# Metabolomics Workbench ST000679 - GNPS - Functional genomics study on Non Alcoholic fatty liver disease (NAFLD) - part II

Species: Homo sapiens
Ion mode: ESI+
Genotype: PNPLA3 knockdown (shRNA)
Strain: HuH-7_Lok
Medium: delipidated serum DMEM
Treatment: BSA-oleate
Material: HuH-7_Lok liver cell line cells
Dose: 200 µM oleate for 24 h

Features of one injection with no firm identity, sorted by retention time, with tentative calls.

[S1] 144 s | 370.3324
70.0672:1; 88.0764:6 "C4H10NO+"; 88.1133:1;
106.0859:13 "C4H12NO2+"; 135.1180:1 "C10H15+"; 227.1285:1;
309.2801:15 "C20H37O2+ (C2H7NO lost)"; 329.2387:4; 352.3266:6;
353.2477:4; 353.2782:2; 353.3077:2 "C22H41O3+ (NH3 lost)";
353.3506:1; 370.3314:100 "C22H44NO3+ (precursor)"
Call: Ion formula C22H44NO3+; adduct and structure open. A better scan would help confirm this. Confidence 0.97.

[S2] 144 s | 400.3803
59.0609:2; 88.1130:3; 311.2948:76 "C20H39O2+ (C4H11NO lost)";
382.3137:4; 383.2108:2; 383.2768:4;
383.3086:2; 383.3292:2; 400.3791:100 "C24H50NO3+ (precursor)"
Call: Ion formula probably C24H50NO3+. A better scan would help confirm this. Confidence 0.65.

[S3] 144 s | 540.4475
89.0599:5; 133.0851:11; 177.1107:5;
221.1373:2; 239.1488:1; 283.1758:2 "C12H27O7+";
327.2019:46 "C14H31O8+"; 523.4208:11 "C28H59O8+ (NH3 lost)"; 540.4470:100 "C28H62NO8+ (precursor)"
Call: Ion C28H62NO8+, likely [M+NH4]+ of C28H58O8; structure open. Confidence 0.87.
Ranked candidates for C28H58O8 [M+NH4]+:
- CCCCCCCCCCCCCCOCCOCCOCCOCCOCCOCCOCCO 26%
- CCCCCCCCCCCCC(C)OCCOCCOCCOCCOCCOCCOCCO (in silico) 6%
- something else 68%

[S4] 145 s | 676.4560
184.0728:14 "C5H15NO4P+"; 535.3852:1; 676.4554:100 "C35H67NO9P+ (precursor)"
Call: Ion C35H67NO9P+, likely [M+H]+ of C35H66NO9P; structure open. Likely class: Glycerophospholipids. A better scan would help confirm this. Confidence 0.78.

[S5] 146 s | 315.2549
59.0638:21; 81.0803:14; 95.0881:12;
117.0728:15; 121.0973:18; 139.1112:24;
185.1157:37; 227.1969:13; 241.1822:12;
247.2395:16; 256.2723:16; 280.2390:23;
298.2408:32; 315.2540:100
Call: Ion formula C18H35O4+; adduct and structure open. A better scan would help confirm this.

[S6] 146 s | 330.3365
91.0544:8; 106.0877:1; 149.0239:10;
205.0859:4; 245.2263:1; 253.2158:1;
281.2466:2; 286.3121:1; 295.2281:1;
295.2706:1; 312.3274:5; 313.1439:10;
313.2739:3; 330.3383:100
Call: Ion formula probably C20H44NO2+.

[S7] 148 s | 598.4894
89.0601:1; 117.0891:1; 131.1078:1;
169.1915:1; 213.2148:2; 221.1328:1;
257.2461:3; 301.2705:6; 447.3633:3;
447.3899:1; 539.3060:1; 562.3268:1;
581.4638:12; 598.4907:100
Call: Losses from the precursor: NH3 to 581.4638. Small ions: 131.1078 C7H15O2+, 89.0601 C4H9O2+.

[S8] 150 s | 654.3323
337.0241:3; 393.0870:4; 469.1179:2;
525.1806:12 "C25H35O8P2+"; 581.2422:33 "C29H43O8P2+ (C4H11N lost)"; 637.3045:100 "C33H51O8P2+ (NH3 lost)";
654.3307:16 "C33H54NO8P2+ (precursor)"
Call: [M+NH4]+ of C33H50O8P2; best candidate, uncertain: CC(C)(C)c1ccc(OP2(=O)OCC3(CO2)COP(=O)(Oc2ccc(C(C)(C)C)cc2C(C)(C)C)OC3)c(C(C)(C)C)c1. Confidence 0.63.
Ranked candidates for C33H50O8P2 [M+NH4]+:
- CC(C)(C)c1ccc(OP2(=O)OCC3(CO2)COP(=O)(Oc2ccc(C(C)(C)C)cc2C(C)(C)C)OC3)c(C(C)(C)C)c1 63%
- something else 37%
